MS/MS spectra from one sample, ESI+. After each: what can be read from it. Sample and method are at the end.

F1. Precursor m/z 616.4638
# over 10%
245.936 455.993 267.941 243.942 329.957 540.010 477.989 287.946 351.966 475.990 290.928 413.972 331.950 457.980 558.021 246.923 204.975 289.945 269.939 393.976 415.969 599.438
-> Tentative composition C30H66NO11+. Some main peaks are unassigned, so the spectrum may be mixed. Observed at 292 s.

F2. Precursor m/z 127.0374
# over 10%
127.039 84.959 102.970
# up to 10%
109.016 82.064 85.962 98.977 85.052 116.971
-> Likely inorganic or metal-containing ion. Estimated probability 0.80. Observed at 47 s.

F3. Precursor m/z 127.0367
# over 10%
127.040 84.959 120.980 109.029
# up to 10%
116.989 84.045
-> No formula scored well. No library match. Observed at 75 s.

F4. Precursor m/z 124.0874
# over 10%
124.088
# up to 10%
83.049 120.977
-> Tentative composition C6H10N3+. A better scan would help confirm this. Estimated probability 0.63. Observed at 283 s.
Chance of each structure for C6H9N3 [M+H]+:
2,5-dimethylpyrimidin-4-amine, Cc1ncc(C)c(N)n1, p=0.19
3,3'-Iminobispropanenitrile, N#CCCNCCC#N, p=0.05
not listed, p=0.76

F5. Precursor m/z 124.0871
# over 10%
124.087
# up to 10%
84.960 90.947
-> Tentative composition C6H10N3+. A better scan would help confirm this. Observed at 263 s.

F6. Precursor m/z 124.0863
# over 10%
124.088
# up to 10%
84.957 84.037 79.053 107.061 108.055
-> The ion is C6H10N3+. A better scan would help confirm this. Observed at 251 s.

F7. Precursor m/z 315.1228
# over 10%
149.061 [C9H9O2+] 150.064 148.996
# up to 10%
288.954 105.035 [C7H5O+ benzoyl] 297.240 201.083 239.961 260.887 253.090 125.094 143.995 191.908 221.965 149.096 [C10H13O+] 236.047 155.001 244.989 128.112 303.129 313.184
-> Likely Diethylene glycol dibenzoate, O=C(OCCOCCOC(=O)c1ccccc1)c1ccccc1 (C18H18O5, [M+H]+). A better scan would help confirm this. Estimated probability 0.81. Observed at 137 s.
Chance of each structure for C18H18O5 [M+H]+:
Diethylene glycol dibenzoate, O=C(OCCOCCOC(=O)c1ccccc1)c1ccccc1, p=0.81
not listed, p=0.19

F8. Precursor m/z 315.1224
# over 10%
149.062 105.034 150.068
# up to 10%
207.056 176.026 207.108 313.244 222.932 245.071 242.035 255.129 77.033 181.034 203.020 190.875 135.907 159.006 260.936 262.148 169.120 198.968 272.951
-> The ion is C18H19O5+. A better scan would help confirm this. Some main peaks are unassigned, so the spectrum may be mixed. Observed at 36 s.

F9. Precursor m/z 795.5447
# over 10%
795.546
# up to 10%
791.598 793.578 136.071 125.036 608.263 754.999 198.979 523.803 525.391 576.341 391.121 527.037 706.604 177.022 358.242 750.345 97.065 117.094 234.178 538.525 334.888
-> Tentative composition C39H80NaO14+. This ion alone may not settle the call. Observed at 341 s.

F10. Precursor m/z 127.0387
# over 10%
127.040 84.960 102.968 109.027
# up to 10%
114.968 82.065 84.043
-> Tentative composition C6H7O3+. A better scan would help confirm this. Observed at 33 s.

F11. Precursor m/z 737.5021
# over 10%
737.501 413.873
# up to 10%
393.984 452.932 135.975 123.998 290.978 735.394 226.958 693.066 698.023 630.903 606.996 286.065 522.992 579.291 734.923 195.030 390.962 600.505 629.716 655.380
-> Tentative composition C36H74NaO13+. This ion alone may not settle the call. Observed at 323 s.

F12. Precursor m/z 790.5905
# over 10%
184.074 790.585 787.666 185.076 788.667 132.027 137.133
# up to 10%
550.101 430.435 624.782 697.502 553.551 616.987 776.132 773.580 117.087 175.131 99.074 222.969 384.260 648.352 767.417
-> By mass alone: 137.133 C10H17+. No formula scored well. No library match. Observed at 341 s.

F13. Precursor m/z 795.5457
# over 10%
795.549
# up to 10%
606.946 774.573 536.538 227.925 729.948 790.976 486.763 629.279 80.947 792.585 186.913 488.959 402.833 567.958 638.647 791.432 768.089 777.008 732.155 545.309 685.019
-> Tentative composition C39H80NaO14+. This ion alone may not settle the call. Observed at 342 s.

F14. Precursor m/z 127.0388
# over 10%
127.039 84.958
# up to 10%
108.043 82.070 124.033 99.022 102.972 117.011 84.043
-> Tentative composition C6H7O3+. A better scan would help confirm this. Observed at 83 s.

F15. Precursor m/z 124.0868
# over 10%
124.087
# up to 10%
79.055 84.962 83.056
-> The ion is C6H10N3+. Observed at 264 s.

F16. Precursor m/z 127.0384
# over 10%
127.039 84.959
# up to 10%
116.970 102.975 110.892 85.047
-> Tentative composition C6H7O3+. A better scan would help confirm this. Observed at 35 s.

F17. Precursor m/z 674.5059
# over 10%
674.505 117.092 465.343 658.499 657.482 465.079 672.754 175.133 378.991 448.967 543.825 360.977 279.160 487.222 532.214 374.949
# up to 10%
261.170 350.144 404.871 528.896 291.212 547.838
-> Tentative composition C33H72NO12+. A better scan would help confirm this. Observed at 310 s.

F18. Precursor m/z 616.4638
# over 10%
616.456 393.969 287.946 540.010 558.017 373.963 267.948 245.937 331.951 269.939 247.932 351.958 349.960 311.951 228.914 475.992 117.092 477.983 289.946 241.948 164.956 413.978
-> By mass alone: 117.092 C6H13O2+. No formula scored well. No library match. Observed at 294 s.

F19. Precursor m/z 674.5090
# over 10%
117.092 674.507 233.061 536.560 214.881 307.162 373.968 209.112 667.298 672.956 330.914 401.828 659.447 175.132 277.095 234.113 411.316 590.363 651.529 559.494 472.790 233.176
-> Tentative composition C33H72NO12+. A better scan would help confirm this. Some main peaks are unassigned, so the spectrum may be mixed. Observed at 309 s.

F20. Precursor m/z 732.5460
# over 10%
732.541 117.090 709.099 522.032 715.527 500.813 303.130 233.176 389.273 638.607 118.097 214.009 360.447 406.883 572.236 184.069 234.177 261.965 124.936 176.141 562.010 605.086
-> Tentative composition C36H78NO13+. A better scan would help confirm this. Observed at 325 s.

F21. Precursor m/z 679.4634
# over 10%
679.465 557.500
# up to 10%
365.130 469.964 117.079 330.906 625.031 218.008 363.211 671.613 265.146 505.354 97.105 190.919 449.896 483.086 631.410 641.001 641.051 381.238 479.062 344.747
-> Tentative composition C33H68NaO12+. This ion alone may not settle the call. Observed at 308 s.

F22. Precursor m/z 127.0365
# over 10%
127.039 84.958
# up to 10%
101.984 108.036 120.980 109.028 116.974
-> Likely inorganic or metal-containing ion. A better scan would help confirm this. Estimated probability 0.52. Observed at 77 s.

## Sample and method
Instrument: impact
Method: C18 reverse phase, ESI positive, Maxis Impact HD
Run type: blank
Title: Malawi Legume Study
